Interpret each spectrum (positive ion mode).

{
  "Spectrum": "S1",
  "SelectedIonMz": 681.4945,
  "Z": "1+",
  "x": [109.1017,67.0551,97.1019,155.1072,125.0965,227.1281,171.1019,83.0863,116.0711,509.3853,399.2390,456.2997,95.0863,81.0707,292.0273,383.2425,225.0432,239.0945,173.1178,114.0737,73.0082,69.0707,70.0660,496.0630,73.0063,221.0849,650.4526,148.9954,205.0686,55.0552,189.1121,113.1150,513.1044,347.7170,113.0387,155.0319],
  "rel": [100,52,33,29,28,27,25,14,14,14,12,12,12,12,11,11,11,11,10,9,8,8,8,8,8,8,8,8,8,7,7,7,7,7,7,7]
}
Small ions: 109.1017 C8H13+, 97.1019 C7H13+, 67.0551 C5H7+. Observed at 383 s.

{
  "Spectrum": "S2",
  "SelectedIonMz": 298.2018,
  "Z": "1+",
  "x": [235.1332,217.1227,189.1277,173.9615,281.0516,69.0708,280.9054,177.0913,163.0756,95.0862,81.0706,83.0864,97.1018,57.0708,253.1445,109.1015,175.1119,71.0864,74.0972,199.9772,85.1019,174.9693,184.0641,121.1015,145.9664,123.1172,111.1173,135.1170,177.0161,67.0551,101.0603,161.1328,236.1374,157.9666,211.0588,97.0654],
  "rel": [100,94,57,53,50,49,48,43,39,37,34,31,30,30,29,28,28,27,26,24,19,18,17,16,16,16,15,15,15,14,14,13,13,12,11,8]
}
Small ions: 95.0862 C7H11+, 81.0706 C6H9+, 69.0708 C5H9+. Observed at 377 s.

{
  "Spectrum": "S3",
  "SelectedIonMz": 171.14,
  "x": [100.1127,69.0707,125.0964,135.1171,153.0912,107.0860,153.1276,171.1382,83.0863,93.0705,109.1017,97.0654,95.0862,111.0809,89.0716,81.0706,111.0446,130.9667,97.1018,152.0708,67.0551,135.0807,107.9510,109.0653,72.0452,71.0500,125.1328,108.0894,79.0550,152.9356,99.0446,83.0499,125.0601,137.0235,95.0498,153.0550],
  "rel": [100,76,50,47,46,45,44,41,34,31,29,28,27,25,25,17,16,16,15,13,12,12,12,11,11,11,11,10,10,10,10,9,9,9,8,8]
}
Small ions: 109.1017 C8H13+, 83.0863 C6H11+, 69.0707 C5H9+. Observed at 397 s.

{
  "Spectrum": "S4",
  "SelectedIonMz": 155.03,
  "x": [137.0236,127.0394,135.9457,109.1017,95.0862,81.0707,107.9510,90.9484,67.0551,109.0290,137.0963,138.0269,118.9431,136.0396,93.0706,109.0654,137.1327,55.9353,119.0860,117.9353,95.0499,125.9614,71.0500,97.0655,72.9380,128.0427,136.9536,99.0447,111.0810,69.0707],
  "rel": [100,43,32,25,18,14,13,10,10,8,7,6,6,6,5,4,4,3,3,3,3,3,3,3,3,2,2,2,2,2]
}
Small ions: 67.0551 C5H7+. Observed at 384 s.

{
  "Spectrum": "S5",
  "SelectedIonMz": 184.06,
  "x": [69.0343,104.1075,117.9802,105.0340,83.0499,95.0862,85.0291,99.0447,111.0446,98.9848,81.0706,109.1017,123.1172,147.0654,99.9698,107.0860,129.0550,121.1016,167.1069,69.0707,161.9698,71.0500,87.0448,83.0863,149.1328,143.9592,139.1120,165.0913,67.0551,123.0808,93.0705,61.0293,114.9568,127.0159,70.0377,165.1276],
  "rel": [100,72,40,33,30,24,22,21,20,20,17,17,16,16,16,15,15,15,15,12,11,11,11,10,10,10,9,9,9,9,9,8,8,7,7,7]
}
Small ions: 85.0291 C4H5O2+, 83.0499 C5H7O+, 69.0343 C4H5O+. Observed at 408 s.

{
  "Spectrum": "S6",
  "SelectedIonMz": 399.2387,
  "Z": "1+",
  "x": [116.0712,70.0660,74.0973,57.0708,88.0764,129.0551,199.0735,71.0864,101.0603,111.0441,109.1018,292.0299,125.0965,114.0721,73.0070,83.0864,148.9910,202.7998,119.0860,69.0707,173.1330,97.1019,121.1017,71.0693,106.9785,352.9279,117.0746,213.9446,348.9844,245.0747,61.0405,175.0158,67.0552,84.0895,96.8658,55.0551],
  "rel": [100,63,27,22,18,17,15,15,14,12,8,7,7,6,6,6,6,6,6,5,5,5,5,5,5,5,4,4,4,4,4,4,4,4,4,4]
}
Small ions: 116.0712 C5H10NO2+, 74.0973 C4H12N+, 70.0660 C4H8N+. Observed at 386 s.

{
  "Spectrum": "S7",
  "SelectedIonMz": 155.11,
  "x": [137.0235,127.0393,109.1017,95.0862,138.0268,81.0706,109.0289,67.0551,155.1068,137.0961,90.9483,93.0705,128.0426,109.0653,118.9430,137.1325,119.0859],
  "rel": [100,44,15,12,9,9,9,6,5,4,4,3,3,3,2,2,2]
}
No annotation. Observed at 392 s.

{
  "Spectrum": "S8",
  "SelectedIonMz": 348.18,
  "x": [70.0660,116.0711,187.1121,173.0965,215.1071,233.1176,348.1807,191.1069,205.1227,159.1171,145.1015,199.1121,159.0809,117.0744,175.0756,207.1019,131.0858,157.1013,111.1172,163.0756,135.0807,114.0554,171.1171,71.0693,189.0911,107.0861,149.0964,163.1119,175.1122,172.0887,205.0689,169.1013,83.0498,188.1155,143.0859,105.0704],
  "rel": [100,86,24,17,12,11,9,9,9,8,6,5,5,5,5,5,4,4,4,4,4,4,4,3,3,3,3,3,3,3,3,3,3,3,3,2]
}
Small ions: 159.1171 C12H15+, 116.0711 C5H10NO2+, 70.0660 C4H8N+. Observed at 374 s.

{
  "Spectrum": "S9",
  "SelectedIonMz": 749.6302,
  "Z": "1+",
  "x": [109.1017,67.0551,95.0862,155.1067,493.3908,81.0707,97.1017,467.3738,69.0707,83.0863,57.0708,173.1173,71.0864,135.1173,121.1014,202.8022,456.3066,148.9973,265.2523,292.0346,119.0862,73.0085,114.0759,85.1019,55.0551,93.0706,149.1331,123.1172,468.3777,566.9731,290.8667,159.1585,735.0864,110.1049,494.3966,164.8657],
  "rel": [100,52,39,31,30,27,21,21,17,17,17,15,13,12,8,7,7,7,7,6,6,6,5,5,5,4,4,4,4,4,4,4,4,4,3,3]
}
Small ions: 109.1017 C8H13+, 95.0862 C7H11+, 67.0551 C5H7+. Observed at 401 s.

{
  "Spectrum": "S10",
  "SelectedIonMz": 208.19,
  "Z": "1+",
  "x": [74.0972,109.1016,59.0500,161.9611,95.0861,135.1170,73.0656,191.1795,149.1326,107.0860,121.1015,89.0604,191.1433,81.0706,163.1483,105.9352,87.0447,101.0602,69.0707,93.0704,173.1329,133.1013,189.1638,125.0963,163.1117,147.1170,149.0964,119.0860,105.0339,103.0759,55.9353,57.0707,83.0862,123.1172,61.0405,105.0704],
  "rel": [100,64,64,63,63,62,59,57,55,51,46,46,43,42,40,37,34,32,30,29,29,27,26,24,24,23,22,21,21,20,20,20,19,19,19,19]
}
Small ions: 74.0972 C4H12N+. Observed at 404 s.

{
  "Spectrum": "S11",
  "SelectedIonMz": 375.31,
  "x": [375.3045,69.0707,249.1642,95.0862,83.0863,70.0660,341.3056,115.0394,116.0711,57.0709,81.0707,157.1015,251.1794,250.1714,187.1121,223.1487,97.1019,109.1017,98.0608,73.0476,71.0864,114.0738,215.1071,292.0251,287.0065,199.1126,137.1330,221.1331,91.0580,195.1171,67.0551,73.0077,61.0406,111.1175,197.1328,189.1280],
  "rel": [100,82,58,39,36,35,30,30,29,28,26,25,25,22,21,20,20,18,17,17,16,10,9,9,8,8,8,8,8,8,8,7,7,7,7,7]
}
Small ions: 95.0862 C7H11+, 83.0863 C6H11+, 69.0707 C5H9+. Observed at 400 s.

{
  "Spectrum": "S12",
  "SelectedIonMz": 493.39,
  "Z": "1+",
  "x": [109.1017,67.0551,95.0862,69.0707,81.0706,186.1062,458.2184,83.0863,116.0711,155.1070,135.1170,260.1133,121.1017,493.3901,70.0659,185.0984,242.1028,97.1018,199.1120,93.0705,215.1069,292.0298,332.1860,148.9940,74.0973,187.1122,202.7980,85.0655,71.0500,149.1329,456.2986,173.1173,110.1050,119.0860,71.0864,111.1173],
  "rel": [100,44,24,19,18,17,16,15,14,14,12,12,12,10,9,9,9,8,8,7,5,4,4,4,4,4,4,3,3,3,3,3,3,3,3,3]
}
Small ions: 109.1017 C8H13+, 95.0862 C7H11+, 67.0551 C5H7+. Observed at 379 s.

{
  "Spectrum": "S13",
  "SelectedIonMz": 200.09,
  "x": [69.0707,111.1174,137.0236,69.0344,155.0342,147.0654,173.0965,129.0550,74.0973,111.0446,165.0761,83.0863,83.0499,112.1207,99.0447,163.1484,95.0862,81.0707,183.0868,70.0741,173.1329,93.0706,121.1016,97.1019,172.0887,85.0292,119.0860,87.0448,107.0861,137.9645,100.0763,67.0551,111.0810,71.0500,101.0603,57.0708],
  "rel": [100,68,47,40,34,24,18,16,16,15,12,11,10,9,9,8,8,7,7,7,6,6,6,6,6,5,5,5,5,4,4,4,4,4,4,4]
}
Small ions: 74.0973 C4H12N+, 69.0707 C5H9+. Observed at 405 s.

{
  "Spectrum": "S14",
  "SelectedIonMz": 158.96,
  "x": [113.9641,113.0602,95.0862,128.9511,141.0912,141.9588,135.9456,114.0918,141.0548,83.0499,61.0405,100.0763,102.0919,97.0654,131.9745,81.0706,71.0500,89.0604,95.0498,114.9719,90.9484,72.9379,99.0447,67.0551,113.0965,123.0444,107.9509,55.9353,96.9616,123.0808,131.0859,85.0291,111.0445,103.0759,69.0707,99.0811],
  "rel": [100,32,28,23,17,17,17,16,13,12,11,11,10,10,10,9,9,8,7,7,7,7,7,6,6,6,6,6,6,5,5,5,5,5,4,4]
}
No confident match or formula. Observed at 380 s.

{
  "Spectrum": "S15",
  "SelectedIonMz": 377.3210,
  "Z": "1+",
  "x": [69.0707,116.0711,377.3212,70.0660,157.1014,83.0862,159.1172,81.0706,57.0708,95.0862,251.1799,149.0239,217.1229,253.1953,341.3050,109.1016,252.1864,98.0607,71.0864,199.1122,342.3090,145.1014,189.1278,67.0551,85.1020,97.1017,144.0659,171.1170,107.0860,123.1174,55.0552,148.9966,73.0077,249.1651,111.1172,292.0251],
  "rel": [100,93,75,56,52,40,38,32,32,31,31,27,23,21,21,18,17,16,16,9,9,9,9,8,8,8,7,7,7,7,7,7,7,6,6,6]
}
Small ions: 116.0711 C5H10NO2+, 70.0660 C4H8N+, 69.0707 C5H9+. Observed at 395 s.

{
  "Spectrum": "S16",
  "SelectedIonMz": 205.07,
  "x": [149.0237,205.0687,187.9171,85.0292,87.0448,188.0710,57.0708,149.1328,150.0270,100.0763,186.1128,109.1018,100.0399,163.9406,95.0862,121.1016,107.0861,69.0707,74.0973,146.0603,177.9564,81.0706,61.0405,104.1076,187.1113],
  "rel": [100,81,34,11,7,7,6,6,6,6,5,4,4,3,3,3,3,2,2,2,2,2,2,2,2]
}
Small ions: 87.0448 C4H7O2+, 85.0292 C4H5O2+, 57.0708 C4H9+. Observed at 384 s.

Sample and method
Sample origin: Aspergillus aculeatus
Acquired on: Q Exactive
Study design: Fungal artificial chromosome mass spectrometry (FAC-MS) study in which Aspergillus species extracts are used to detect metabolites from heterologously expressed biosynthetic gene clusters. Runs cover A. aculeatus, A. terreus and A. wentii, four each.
Project: FAC-MS A terreus
